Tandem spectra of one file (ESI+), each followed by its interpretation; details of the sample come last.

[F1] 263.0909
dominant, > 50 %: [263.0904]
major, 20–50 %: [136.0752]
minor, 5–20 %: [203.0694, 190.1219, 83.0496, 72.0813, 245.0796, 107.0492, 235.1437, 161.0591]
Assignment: Losses from the precursor: H2O to 245.0796, C2H4O2 to 203.0694. By mass alone: 107.0492 C7H7O+, 83.0496 C5H7O+, 72.0813 C4H10N+. Retention 14.5 min.

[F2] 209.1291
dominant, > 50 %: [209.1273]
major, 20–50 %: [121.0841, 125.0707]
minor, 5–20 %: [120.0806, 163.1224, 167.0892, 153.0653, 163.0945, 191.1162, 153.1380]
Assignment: Tentative composition C11H17N2O2+. Retention 14.5 min.
Peak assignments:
  m/z 120.0806 C8H10N+ (C3H7NO2 lost)
  m/z 125.0707 C6H9N2O+ (C5H8O lost)
  m/z 153.0653 C7H9N2O2+ (C4H8 lost)
  m/z 153.1380 C9H17N2+ (C2O2 lost)
  m/z 163.1224 C10H15N2+ (CH2O2 lost)
  m/z 191.1162 C11H15N2O+ (H2O lost)
  m/z 209.1273 C11H17N2O2+ (precursor)

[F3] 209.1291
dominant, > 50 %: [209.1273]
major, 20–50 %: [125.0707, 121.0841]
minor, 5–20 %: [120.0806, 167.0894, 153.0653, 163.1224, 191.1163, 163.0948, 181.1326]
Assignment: Tentative composition C11H17N2O2+. Retention 14.5 min.
Peak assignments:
  m/z 120.0806 C8H10N+ (C3H7NO2 lost)
  m/z 125.0707 C6H9N2O+ (C5H8O lost)
  m/z 153.0653 C7H9N2O2+ (C4H8 lost)
  m/z 163.1224 C10H15N2+ (CH2O2 lost)
  m/z 181.1326 C10H17N2O+ (CO lost)
  m/z 191.1163 C11H15N2O+ (H2O lost)
  m/z 209.1273 C11H17N2O2+ (precursor)

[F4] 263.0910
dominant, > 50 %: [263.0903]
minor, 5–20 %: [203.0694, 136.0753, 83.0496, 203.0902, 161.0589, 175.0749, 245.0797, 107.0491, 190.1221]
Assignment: Losses from the precursor: H2O to 245.0797, C2H4O2 to 203.0694. By mass alone: 83.0496 C5H7O+. Retention 14.5 min.

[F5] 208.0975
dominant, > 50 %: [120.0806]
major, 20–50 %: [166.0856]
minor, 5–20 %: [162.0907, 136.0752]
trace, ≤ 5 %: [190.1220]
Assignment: [M+H]+ of C11H13NO3; probably N-acetylphenylalanine, CC(=O)NC(Cc1ccccc1)C(=O)O or a near isomer. Retention 14.6 min.
Peak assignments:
  m/z 120.0806 C8H10N+ (C3H4O3 lost)
  m/z 136.0752 C8H10NO+ (C3H4O2 lost)
  m/z 162.0907 C10H12NO+ (CH2O2 lost)
  m/z 166.0856 C9H12NO2+ (C2H2O lost)
Chance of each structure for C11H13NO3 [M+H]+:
  N-acetylphenylalanine, CC(=O)NC(Cc1ccccc1)C(=O)O 0.46
  none of these 0.54

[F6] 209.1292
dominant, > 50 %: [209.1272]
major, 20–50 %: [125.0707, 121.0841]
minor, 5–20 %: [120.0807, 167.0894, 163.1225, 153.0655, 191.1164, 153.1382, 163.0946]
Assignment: Tentative composition C11H17N2O2+. Retention 14.6 min.
Peak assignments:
  m/z 120.0807 C8H10N+ (C3H7NO2 lost)
  m/z 125.0707 C6H9N2O+ (C5H8O lost)
  m/z 153.0655 C7H9N2O2+ (C4H8 lost)
  m/z 153.1382 C9H17N2+ (C2O2 lost)
  m/z 163.1225 C10H15N2+ (CH2O2 lost)
  m/z 191.1164 C11H15N2O+ (H2O lost)
  m/z 209.1272 C11H17N2O2+ (precursor)

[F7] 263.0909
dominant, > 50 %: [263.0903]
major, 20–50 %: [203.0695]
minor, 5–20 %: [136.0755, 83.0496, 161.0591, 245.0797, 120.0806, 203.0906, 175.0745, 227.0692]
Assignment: Losses from the precursor: H2O to 245.0797, 2 H2O to 227.0692, C2H4O2 to 203.0695. By mass alone: 120.0806 C8H10N+, 83.0496 C5H7O+. Retention 14.6 min.

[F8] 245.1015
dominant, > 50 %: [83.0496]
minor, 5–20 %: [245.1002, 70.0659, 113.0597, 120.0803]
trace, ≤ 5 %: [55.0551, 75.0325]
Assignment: Losses from the precursor: C5H8O4 to 113.0597, C6H10O5 to 83.0496. By mass alone: 120.0803 C8H10N+, 113.0597 C6H9O2+, 83.0496 C5H7O+, 70.0659 C4H8N+. Tentative formulas, best first: C12H13N4O2+, score 0.19. Retention 14.6 min.

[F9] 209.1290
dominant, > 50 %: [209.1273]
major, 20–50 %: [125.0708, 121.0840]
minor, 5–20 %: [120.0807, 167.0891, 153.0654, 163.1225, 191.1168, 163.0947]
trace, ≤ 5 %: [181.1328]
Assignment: Tentative composition C11H17N2O2+. Retention 14.6 min.
Peak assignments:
  m/z 120.0807 C8H10N+ (C3H7NO2 lost)
  m/z 125.0708 C6H9N2O+ (C5H8O lost)
  m/z 153.0654 C7H9N2O2+ (C4H8 lost)
  m/z 163.1225 C10H15N2+ (CH2O2 lost)
  m/z 181.1328 C10H17N2O+ (CO lost)
  m/z 191.1168 C11H15N2O+ (H2O lost)
  m/z 209.1273 C11H17N2O2+ (precursor)

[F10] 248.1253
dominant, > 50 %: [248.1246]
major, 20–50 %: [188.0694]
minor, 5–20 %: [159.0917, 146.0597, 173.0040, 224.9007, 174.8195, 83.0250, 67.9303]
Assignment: Ion formula C12H19NNaO3+; adduct and structure open. Another ion of the same compound would help confirm this. Retention 14.6 min.

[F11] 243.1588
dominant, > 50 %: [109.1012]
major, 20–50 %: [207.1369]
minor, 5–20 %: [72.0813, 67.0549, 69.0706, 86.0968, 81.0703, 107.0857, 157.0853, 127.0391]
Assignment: Losses from the precursor: 2 H2O to 207.1369. By mass alone: 127.0391 C6H7O3+, 109.1012 C8H13+, 107.0857 C8H11+, 86.0968 C5H12N+, 81.0703 C6H9+, 72.0813 C4H10N+, 69.0706 C5H9+, 67.0549 C5H7+. Retention 14.6 min.

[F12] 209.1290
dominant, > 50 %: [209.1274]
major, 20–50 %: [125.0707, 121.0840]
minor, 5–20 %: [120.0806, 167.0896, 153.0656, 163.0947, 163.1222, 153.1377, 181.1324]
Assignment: Tentative composition C11H17N2O2+. Retention 14.6 min.
Peak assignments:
  m/z 120.0806 C8H10N+ (C3H7NO2 lost)
  m/z 125.0707 C6H9N2O+ (C5H8O lost)
  m/z 153.0656 C7H9N2O2+ (C4H8 lost)
  m/z 153.1377 C9H17N2+ (C2O2 lost)
  m/z 163.1222 C10H15N2+ (CH2O2 lost)
  m/z 181.1324 C10H17N2O+ (CO lost)
  m/z 209.1274 C11H17N2O2+ (precursor)

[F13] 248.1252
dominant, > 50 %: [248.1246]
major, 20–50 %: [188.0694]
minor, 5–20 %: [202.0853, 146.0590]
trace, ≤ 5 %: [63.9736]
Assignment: Ion formula C12H19NNaO3+; adduct and structure open. Another ion of the same compound would help confirm this. Retention 14.6 min.

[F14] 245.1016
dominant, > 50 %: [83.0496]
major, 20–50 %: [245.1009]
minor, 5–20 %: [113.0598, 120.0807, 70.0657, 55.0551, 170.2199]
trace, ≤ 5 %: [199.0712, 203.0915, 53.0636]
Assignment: Losses from the precursor: C5H8O4 to 113.0598, C6H10O5 to 83.0496. By mass alone: 120.0807 C8H10N+, 113.0598 C6H9O2+, 83.0496 C5H7O+, 70.0657 C4H8N+, 55.0551 C4H7+. Retention 14.6 min.

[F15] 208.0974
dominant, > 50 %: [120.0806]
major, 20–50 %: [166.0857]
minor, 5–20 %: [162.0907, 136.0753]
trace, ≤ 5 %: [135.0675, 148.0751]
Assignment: [M+H]+ of C11H13NO3; probably N-acetylphenylalanine, CC(=O)NC(Cc1ccccc1)C(=O)O or a near isomer. Likely class: Carboxylic acids and derivatives. Retention 14.6 min.
Peak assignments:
  m/z 120.0806 C8H10N+ (C3H4O3 lost)
  m/z 136.0753 C8H10NO+ (C3H4O2 lost)
  m/z 162.0907 C10H12NO+ (CH2O2 lost)
  m/z 166.0857 C9H12NO2+ (C2H2O lost)
Chance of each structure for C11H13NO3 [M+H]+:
  N-acetylphenylalanine, CC(=O)NC(Cc1ccccc1)C(=O)O 0.46
  none of these 0.54

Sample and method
Species: Streptomyces coelicolor
Acquired on: Diones UltiMate 3000
Preparation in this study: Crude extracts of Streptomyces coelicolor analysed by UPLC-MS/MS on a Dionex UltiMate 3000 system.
Dataset: Streptomyces data August 2019
Keywords: Streptomyces
Accession: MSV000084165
